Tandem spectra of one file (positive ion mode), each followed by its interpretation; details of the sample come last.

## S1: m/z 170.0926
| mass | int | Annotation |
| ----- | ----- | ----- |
| 56.0500 | 17 | C3H6N+ |
| 58.0657 | 8 | C3H8N+ |
| 59.0609 | 49 | C2H7N2+ |
| 60.0449 | 6 | C2H6NO+ |
| 70.0655 | 6 | C4H8N+ |
| 72.0447 | 6 | C3H6NO+ (loss of C4H6N2O) |
| 72.0812 | 8 | C4H10N+ (loss of C3H2N2O2) |
| 74.0478 | 7 |  |
| 83.0606 | 64 | C4H7N2+ (loss of C3H5NO2) |
| 84.0447 | 8 | C4H6NO+ (loss of C3H6N2O) |
| 85.0763 | 9 | C4H9N2+ (loss of C3H3NO2) |
| 89.0711 | 8 | C3H9N2O+ (loss of C4H3NO) |
| 97.0636 | 12 |  |
| 97.0761 | 13 | C5H9N2+ (loss of C2H3NO2) |
| 98.0476 | 45 |  |
| 98.0714 | 27 | C4H8N3+ (loss of C3H4O2) |
| 99.0554 | 6 | C4H7N2O+ (loss of C3H5NO) |
| 99.0918 | 6 | C5H11N2+ (loss of C2HNO2) |
| 100.0870 | 9 | C4H10N3+ (loss of C3H2O2) |
| 100.1122 | 22 |  |
| 110.0714 | 13 | C5H8N3+ (loss of C2H4O2) |
| 111.0919 | 28 | C6H11N2+ (loss of CHNO2) |
| 112.0507 | 6 | C4H6N3O+ (loss of C3H6O) |
| 112.0870 | 8 | C5H10N3+ (loss of C2H2O2) |
| 124.0871 | 100 | C6H10N3+ (loss of CH2O2) |
| 125.0711 | 10 | C6H9N2O+ (loss of CH3NO) |
| 125.0905 | 7 |  |
| 125.1074 | 5 |  |
| 126.1028 | 9 | C6H12N3+ (loss of CO2) |
| 127.0980 | 9 |  |
| 128.0821 | 6 | C5H10N3O+ (loss of C2H2O) |
| 139.0742 | 28 | C6H9N3O+• |
| 142.0976 | 7 | C6H12N3O+ (loss of CO) |
| 152.1184 | 12 |  |
| 154.1341 | 7 |  |
| 170.0924 | 10 | precursor |
-> C7H12N3O2+; most likely C7H11N3O2 as [M+H]+. No structure assigned. Retention 8.0 min.

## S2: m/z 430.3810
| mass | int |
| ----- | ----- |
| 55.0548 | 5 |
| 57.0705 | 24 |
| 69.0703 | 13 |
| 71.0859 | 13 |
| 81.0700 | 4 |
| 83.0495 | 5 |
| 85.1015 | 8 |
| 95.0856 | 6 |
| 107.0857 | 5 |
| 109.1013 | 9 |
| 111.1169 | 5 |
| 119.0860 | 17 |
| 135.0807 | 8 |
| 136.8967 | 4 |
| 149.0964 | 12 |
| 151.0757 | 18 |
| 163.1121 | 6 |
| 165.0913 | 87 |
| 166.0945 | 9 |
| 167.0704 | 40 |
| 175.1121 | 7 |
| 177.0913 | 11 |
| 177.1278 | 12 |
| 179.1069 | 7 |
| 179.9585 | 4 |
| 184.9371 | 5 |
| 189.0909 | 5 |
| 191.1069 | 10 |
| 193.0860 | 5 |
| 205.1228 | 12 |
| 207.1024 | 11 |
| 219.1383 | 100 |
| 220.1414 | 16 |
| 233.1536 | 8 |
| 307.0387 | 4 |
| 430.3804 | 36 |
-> Low-mass fragments fit 165.0913 C10H13O2+, 163.1121 C11H15O+, 151.0757 C9H11O2+, 149.0964 C10H13O+, 135.0807 C9H11O+, 119.0860 C9H11+, 111.1169 C8H15+, 109.1013 C8H13+, 95.0856 C7H11+, 85.1015 C6H13+, 71.0859 C5H11+, 69.0703 C5H9+, 57.0705 C4H9+. Retention 8.0 min.

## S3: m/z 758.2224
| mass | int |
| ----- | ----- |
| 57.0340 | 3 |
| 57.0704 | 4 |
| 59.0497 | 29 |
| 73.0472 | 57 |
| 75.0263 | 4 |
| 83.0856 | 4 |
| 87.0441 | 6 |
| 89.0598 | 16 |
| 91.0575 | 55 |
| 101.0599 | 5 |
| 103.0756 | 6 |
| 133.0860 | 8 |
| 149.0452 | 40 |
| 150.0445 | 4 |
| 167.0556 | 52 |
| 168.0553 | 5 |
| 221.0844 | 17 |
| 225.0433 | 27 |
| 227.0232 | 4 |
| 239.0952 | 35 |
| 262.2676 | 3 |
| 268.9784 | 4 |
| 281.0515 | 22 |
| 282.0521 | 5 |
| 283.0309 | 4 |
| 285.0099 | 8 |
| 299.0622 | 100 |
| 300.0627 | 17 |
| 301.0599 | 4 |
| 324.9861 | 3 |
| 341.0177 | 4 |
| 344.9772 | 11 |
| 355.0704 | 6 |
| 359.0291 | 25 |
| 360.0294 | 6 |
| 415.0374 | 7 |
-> Low-mass fragments fit 168.0553 C10H6N3+, 133.0860 C6H13O3+, 103.0756 C5H11O2+, 89.0598 C4H9O2+, 87.0441 C4H7O2+, 59.0497 C3H7O+. Retention 8.0 min.

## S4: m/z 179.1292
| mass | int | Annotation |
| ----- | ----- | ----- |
| 56.0137 | 9 |  |
| 58.0656 | 3 |  |
| 59.0609 | 5 | C2H7N2+ |
| 68.0499 | 7 | C4H6N+ |
| 69.0451 | 3 |  |
| 70.0655 | 3 |  |
| 81.0449 | 2 |  |
| 95.0605 | 26 | C5H7N2+ (loss of C4H8N2) |
| 96.0557 | 6 | C4H6N3+ (loss of C5H9N) |
| 97.0398 | 9 |  |
| 97.0762 | 8 | C5H9N2+ (loss of C4H6N2) |
| 99.0554 | 6 |  |
| 109.0762 | 3 |  |
| 110.0715 | 11 | C5H8N3+ (loss of C4H7N) |
| 111.0918 | 5 | C6H11N2+ (loss of C3H4N2) |
| 112.0871 | 8 | C5H10N3+ (loss of C4H5N) |
| 116.9721 | 7 |  |
| 120.0558 | 6 | C6H6N3+ (loss of C3H9N) |
| 121.0763 | 3 |  |
| 122.0715 | 8 | C6H8N3+ (loss of C3H7N) |
| 124.0871 | 3 |  |
| 134.0714 | 3 |  |
| 136.0872 | 11 | C7H10N3+ (loss of C2H5N) |
| 137.0824 | 100 | C6H9N4+ (loss of C3H6) |
| 137.1075 | 3 |  |
| 138.0664 | 4 |  |
| 138.0857 | 8 |  |
| 138.1028 | 12 | C7H12N3+ (loss of C2H3N) |
| 139.0616 | 3 |  |
| 139.0980 | 8 | C6H11N4+ (loss of C3H4) |
| 139.9881 | 3 |  |
| 151.0981 | 3 |  |
| 161.0824 | 11 |  |
| 162.1028 | 6 | C9H12N3+ (loss of NH3) |
| 163.0981 | 3 |  |
| 179.1293 | 15 | precursor |
-> C9H15N4+; most likely C9H14N4 as [M+H]+. No structure assigned. Retention 8.1 min.

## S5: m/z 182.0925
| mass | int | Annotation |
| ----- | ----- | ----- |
| 55.0422 | 7 |  |
| 58.0531 | 9 |  |
| 59.0609 | 7 | C2H7N2+ |
| 67.0295 | 7 | C3H3N2+ |
| 72.9375 | 13 |  |
| 82.0653 | 8 | C5H8N+ |
| 83.0242 | 24 | C3H3N2O+ (loss of C5H9NO) |
| 95.0605 | 9 | C5H7N2+ (loss of C3H5NO2) |
| 97.0761 | 13 | C5H9N2+ (loss of C3H3NO2) |
| 98.0714 | 9 | C4H8N3+ (loss of C4H4O2) |
| 99.0554 | 27 | C4H7N2O+ (loss of C4H5NO) |
| 100.0506 | 67 | C3H6N3O+ (loss of C5H6O) |
| 101.0347 | 7 | C3H5N2O2+ (loss of C5H7N) |
| 110.0713 | 11 | C5H8N3+ (loss of C3H4O2) |
| 111.0917 | 11 | C6H11N2+ (loss of C2HNO2) |
| 112.0507 | 12 | C4H6N3O+ (loss of C4H6O) |
| 112.0870 | 13 | C5H10N3+ (loss of C3H2O2) |
| 113.9638 | 100 |  |
| 116.9720 | 10 |  |
| 118.9676 | 9 |  |
| 122.0713 | 7 | C6H8N3+ (loss of C2H4O2) |
| 123.0797 | 8 |  |
| 123.0918 | 10 | C7H11N2+ (loss of CHNO2) |
| 124.0871 | 9 | C6H10N3+ (loss of C2H2O2) |
| 125.1075 | 7 |  |
| 131.9745 | 24 |  |
| 136.0871 | 14 | C7H10N3+ (loss of CH2O2) |
| 138.1027 | 11 | C7H12N3+ (loss of CO2) |
| 139.0616 | 7 |  |
| 139.0980 | 9 |  |
| 139.9881 | 18 |  |
| 140.0821 | 15 | C6H10N3O+ (loss of C2H2O) |
| 141.9588 | 26 |  |
| 159.9694 | 16 |  |
| 164.1183 | 10 |  |
| 165.0776 | 7 |  |
-> Best ion formula, uncertain: C8H12N3O2+. Retention 8.1 min.

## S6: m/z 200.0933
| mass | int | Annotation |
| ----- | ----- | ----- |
| 59.0610 | 3 |  |
| 66.0343 | 23 | C4H4N+ |
| 67.0295 | 3 |  |
| 68.0499 | 3 |  |
| 70.0656 | 4 |  |
| 74.0968 | 4 |  |
| 79.0294 | 5 | C4H3N2+ |
| 85.0763 | 9 |  |
| 93.0449 | 5 | C5H5N2+ |
| 95.0605 | 3 |  |
| 95.0857 | 3 |  |
| 108.0559 | 3 |  |
| 109.0398 | 14 |  |
| 109.0762 | 3 |  |
| 110.0714 | 3 |  |
| 114.9565 | 4 |  |
| 118.0401 | 37 | C6H4N3+ (loss of C4H6N2) |
| 120.0558 | 19 | C6H6N3+ (loss of C4H4N2) |
| 121.0635 | 4 |  |
| 126.0665 | 7 |  |
| 128.1436 | 41 |  |
| 132.0558 | 5 | C7H6N3+ (loss of C3H4N2) |
| 134.0715 | 3 |  |
| 136.0508 | 32 |  |
| 138.1030 | 3 |  |
| 141.1385 | 3 |  |
| 153.1138 | 8 |  |
| 159.0668 | 26 | C8H7N4+ (loss of C2H3N) |
| 160.0747 | 19 | C8H8N4+• |
| 161.0824 | 100 | C8H9N4+ (loss of C2HN) |
| 162.0902 | 3 |  |
| 170.1781 | 4 |  |
| 172.0759 | 21 |  |
| 175.0979 | 3 |  |
| 179.0929 | 20 |  |
| 200.0931 | 15 | precursor |
-> Best ion formula, uncertain: C10H10N5+. This ion alone may not settle the call. Retention 8.1 min.

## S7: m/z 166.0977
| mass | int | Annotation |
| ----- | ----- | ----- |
| 83.0242 | 3 |  |
| 83.0606 | 2 |  |
| 124.0871 | 100 | C6H10N3+ (loss of C2H2O) |
| 125.0711 | 9 | C6H9N2O+ (loss of C2H3N) |
| 125.0823 | 11 |  |
| 125.0902 | 6 |  |
| 166.0977 | 21 | precursor |
-> C8H12N3O+; most likely C8H11N3O as [M+H]+. No structure assigned. Retention 8.1 min.
Possible structures for C8H11N3O [M+H]+ (probability): N-(2,5-dimethylpyrimidin-4-yl)acetamide, CC(=O)Nc1nc(C)ncc1C (in silico) (0.09) | CC(=O)Nc1cnc(C)nc1C (in silico) (0.04) | CC(=O)Nc1nc(C)cnc1C (in silico) (0.04) | none of these (0.83)

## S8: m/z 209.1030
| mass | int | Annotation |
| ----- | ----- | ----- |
| 58.0657 | 18 | C3H8N+ |
| 59.0497 | 8 | C3H7O+ |
| 60.0449 | 13 | C2H6NO+ |
| 60.0813 | 7 | C3H10N+ |
| 69.0451 | 8 | C3H5N2+ |
| 81.0700 | 8 | C6H9+ |
| 87.0442 | 10 | C4H7O2+ |
| 95.0856 | 14 | C7H11+ |
| 97.0761 | 5 | C5H9N2+ |
| 100.0758 | 8 | C5H10NO+ |
| 103.0391 | 6 |  |
| 107.0857 | 5 |  |
| 109.0649 | 5 | C7H9O+ |
| 109.1013 | 8 |  |
| 110.0714 | 5 | C5H8N3+ (loss of C4H5NO2) |
| 111.0554 | 6 | C5H7N2O+ (loss of C4H6N2O) |
| 122.0716 | 6 | C6H8N3+ (loss of C3H5NO2) |
| 123.0799 | 5 |  |
| 123.1169 | 7 |  |
| 124.0871 | 8 | C6H10N3+ (loss of C3H3NO2) |
| 133.1014 | 34 |  |
| 138.1028 | 6 | C7H12N3+ (loss of C2HNO2) |
| 149.0600 | 12 |  |
| 150.0665 | 46 | C7H8N3O+ (loss of C2H5NO) |
| 151.0392 | 16 |  |
| 151.1118 | 11 |  |
| 151.1483 | 15 |  |
| 163.0979 | 15 | C8H11N4+ (loss of CH2O2) |
| 164.0818 | 8 | C8H10N3O+ (loss of CH3NO) |
| 165.1136 | 5 | C8H13N4+ (loss of CO2) |
| 166.0979 | 8 | C8H12N3O+ (loss of HNCO) |
| 167.0819 | 6 | C8H11N2O2+ (loss of CH2N2) |
| 168.0769 | 100 | C7H10N3O2+ (loss of C2H3N) |
| 168.1748 | 6 |  |
| 192.1021 | 12 |  |
| 192.1204 | 9 |  |
-> Best ion formula, uncertain: C9H13N4O2+. A better scan would help confirm this. Retention 8.1 min.

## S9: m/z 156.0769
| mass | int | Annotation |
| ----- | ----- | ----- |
| 55.0548 | 2 |  |
| 56.0500 | 3 |  |
| 58.0657 | 28 | C3H8N+ (loss of C3H2N2O2) |
| 59.0609 | 5 | C2H7N2+ (loss of C4H3NO2) |
| 60.0449 | 5 | C2H6NO+ (loss of C4H4N2O) |
| 69.0452 | 14 | C3H5N2+ (loss of C3H5NO2) |
| 69.0703 | 2 |  |
| 70.0655 | 3 |  |
| 72.0812 | 6 | C4H10N+ (loss of C2N2O2) |
| 73.0288 | 7 | C3H5O2+ (loss of C3H5N3) |
| 83.0606 | 3 |  |
| 87.0554 | 5 | C3H7N2O+ (loss of C3H3NO) |
| 96.0446 | 3 |  |
| 96.0808 | 3 |  |
| 97.0650 | 7 |  |
| 97.0762 | 4 |  |
| 97.1013 | 4 |  |
| 98.0476 | 9 |  |
| 98.0714 | 2 |  |
| 98.0966 | 3 |  |
| 109.0761 | 3 |  |
| 110.0715 | 100 | C5H8N3+ (loss of CH2O2) |
| 111.0747 | 5 |  |
| 111.0918 | 3 |  |
| 112.0578 | 2 |  |
| 112.0870 | 2 |  |
| 113.1075 | 3 |  |
| 114.0915 | 3 |  |
| 114.1028 | 7 |  |
| 114.1279 | 8 |  |
| 115.1232 | 3 |  |
| 138.0666 | 3 |  |
| 138.1028 | 2 |  |
| 139.0690 | 39 |  |
| 139.0743 | 6 |  |
| 141.0481 | 8 |  |
-> [M+H]+ of C6H9N3O2; best candidate, uncertain: histidine, NC(Cc1c[nH]cn1)C(=O)O. Retention 8.1 min.
Possible structures for C6H9N3O2 [M+H]+ (probability): histidine, NC(Cc1c[nH]cn1)C(=O)O (0.55) | none of these (0.45)

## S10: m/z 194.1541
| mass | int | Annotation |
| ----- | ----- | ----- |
| 58.0657 | 18 | C3H8N+ |
| 60.0449 | 30 | C2H6NO+ |
| 79.0545 | 2 |  |
| 87.0442 | 2 |  |
| 89.0598 | 6 |  |
| 93.0700 | 29 | C7H9+ |
| 94.0733 | 2 |  |
| 107.0492 | 2 |  |
| 107.0856 | 14 | C8H11+ (loss of C4H9NO) |
| 109.1013 | 6 | C8H13+ (loss of C4H7NO) |
| 122.0966 | 2 |  |
| 133.0860 | 2 |  |
| 135.0442 | 44 |  |
| 135.1170 | 76 | C10H15+ (loss of C2H5NO) |
| 136.0476 | 4 |  |
| 136.1203 | 8 |  |
| 152.1185 | 2 |  |
| 152.1436 | 16 | C10H18N+ (loss of C2H2O) |
| 153.1470 | 2 |  |
| 177.1275 | 2 |  |
| 194.1541 | 100 | precursor |
-> C12H20NO+; most likely C12H19NO as [M+H]+. No structure assigned. Retention 8.2 min.
Possible structures for C12H19NO [M+H]+ (probability): N-(1-adamantyl)acetamide, CC(=O)NC12CC3CC(CC(C3)C1)C2 (0.06) | N-(4,7,7-trimethyl-3-bicyclo[4.1.0]hept-4-enyl)acetamide, CC(=O)NC1CC2C(C=C1C)C2(C)C (0.04) | none of these (0.90)

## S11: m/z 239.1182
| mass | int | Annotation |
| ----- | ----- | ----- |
| 55.0548 | 3 | C4H7+ |
| 57.0704 | 2 | C4H9+ |
| 58.0656 | 1 | C3H8N+ |
| 60.0449 | 5 | C2H6NO+ |
| 69.0451 | 2 | C3H5N2+ |
| 69.0703 | 9 | C5H9+ |
| 71.0859 | 1 |  |
| 73.0288 | 1 |  |
| 80.0497 | 2 | C5H6N+ |
| 83.0857 | 6 |  |
| 85.1013 | 1 |  |
| 89.0599 | 2 |  |
| 90.9767 | 2 |  |
| 94.0652 | 3 | C6H8N+ |
| 97.1013 | 6 |  |
| 100.1122 | 4 |  |
| 109.1013 | 2 |  |
| 111.1170 | 4 |  |
| 118.0652 | 7 | C8H8N+ |
| 125.1327 | 2 |  |
| 130.0652 | 2 | C9H8N+ |
| 146.0602 | 26 | C9H8NO+ (loss of C6H7N) |
| 147.0681 | 26 | C9H9NO+• |
| 148.0713 | 2 |  |
| 158.0602 | 2 | C10H8NO+ (loss of C5H7N) |
| 160.0760 | 4 | C10H10NO+ (loss of C5H5N) |
| 181.1586 | 1 |  |
| 181.1950 | 2 |  |
| 185.0833 | 2 |  |
| 198.0915 | 8 | C13H12NO+ (loss of C2H3N) |
| 198.2217 | 10 |  |
| 211.1231 | 5 | C14H15N2+ (loss of CO) |
| 222.0919 | 1 | C15H12NO+ (loss of NH3) |
| 224.0947 | 4 | C14H12N2O+• |
| 225.1028 | 2 | C14H13N2O+ (loss of CH2) |
| 239.1182 | 100 | precursor |
-> C15H15N2O+; most likely C15H14N2O as [M+H]+. No structure assigned. A better scan would help confirm this. Retention 8.2 min.
Possible structures for C15H14N2O [M+H]+ (probability): 1-methyl-3-(pyridin-4-ylmethyl)-3H-indol-2-one, CN1C(=O)C(Cc2ccncc2)c2ccccc21 (0.09) | 1-methyl-3-(pyridin-3-ylmethyl)-3H-indol-2-one, CN1C(=O)C(Cc2cccnc2)c2ccccc21 (0.03) | none of these (0.88)

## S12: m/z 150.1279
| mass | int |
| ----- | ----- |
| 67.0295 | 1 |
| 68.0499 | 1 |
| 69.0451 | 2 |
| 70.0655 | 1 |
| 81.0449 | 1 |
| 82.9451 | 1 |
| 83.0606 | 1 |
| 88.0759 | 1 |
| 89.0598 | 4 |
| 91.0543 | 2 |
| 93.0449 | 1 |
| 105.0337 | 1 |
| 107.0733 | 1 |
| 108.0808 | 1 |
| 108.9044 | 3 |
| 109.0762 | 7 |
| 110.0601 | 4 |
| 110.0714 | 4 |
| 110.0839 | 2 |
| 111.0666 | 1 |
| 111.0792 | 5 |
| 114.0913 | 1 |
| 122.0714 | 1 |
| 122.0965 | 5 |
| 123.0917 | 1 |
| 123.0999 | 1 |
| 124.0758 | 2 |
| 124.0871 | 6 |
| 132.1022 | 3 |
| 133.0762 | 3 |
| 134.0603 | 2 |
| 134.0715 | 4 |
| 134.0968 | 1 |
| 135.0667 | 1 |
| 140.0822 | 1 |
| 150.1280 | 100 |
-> Best ion formula, uncertain: C10H16N+. Retention 8.2 min.

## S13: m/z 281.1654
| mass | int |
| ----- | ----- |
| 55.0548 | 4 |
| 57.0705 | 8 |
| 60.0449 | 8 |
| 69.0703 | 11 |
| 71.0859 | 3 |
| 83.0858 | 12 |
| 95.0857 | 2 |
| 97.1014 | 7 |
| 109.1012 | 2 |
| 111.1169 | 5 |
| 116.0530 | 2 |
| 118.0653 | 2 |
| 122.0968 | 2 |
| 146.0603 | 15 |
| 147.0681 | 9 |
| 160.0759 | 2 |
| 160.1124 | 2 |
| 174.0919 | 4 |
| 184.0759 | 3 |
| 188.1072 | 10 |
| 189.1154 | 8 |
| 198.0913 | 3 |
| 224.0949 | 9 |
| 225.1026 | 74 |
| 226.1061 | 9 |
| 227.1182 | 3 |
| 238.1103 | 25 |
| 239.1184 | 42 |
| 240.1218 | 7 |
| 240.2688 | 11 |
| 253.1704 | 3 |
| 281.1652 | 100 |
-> Likely metal adduct ion. Retention 8.2 min.

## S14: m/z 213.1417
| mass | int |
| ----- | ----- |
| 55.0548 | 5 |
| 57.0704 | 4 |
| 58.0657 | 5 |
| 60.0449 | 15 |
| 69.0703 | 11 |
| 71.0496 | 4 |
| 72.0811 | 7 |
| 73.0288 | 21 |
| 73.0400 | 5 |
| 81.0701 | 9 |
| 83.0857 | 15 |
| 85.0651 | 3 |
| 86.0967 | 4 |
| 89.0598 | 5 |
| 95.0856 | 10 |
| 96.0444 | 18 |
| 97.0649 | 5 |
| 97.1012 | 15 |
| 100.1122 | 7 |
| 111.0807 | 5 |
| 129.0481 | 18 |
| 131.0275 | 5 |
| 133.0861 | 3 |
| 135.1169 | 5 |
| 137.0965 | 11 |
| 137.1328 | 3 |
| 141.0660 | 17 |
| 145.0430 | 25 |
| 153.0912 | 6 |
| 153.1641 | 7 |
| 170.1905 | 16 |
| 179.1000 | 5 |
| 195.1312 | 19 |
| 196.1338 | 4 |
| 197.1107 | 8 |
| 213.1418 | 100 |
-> Neutral losses: H2O to 195.1312. Low-mass fragments fit 153.1641 C11H21+, 137.1328 C10H17+, 135.1169 C10H15+, 100.1122 C6H14N+, 97.1012 C7H13+, 95.0856 C7H11+, 86.0967 C5H12N+, 83.0857 C6H11+, 81.0701 C6H9+, 72.0811 C4H10N+, 69.0703 C5H9+, 58.0657 C3H8N+, 57.0704 C4H9+, 55.0548 C4H7+. Retention 8.2 min.

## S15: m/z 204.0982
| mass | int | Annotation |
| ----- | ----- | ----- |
| 58.0657 | 7 | C3H8N+ |
| 59.0608 | 5 | C2H7N2+ |
| 72.0447 | 35 | C3H6NO+ |
| 73.0288 | 100 | C3H5O2+ |
| 82.0586 | 4 |  |
| 86.0715 | 5 | C3H8N3+ |
| 90.0552 | 44 | C3H8NO2+ |
| 113.9639 | 5 |  |
| 114.0917 | 5 | C6H12NO+ (loss of CH2N2O3) |
| 116.0707 | 8 | C5H10NO2+ (loss of C2H4N2O2) |
| 122.0715 | 5 | C6H8N3+ (loss of CH6O4) |
| 124.0871 | 10 | C6H10N3+ (loss of CH4O4) |
| 132.0769 | 24 | C4H10N3O2+ (loss of C3H4O2) |
| 145.0649 | 12 |  |
| 158.1178 | 8 |  |
| 160.0972 | 21 |  |
| 162.0766 | 4 | C6H12NO4+ (loss of CH2N2) |
| 162.9072 | 9 |  |
| 163.0979 | 12 |  |
| 165.1139 | 10 |  |
| 204.0978 | 99 | precursor |
-> Best ion formula, uncertain: C7H14N3O4+. Retention 8.2 min.

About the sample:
Source: Mus musculus
Mass spectrometer: Q Exactive
Preparation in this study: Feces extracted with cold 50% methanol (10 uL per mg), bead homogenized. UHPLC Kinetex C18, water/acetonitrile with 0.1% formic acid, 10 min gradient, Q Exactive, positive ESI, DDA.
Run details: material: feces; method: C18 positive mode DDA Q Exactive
Data set: Maternal Infant Mouse Antibiotics
Accession: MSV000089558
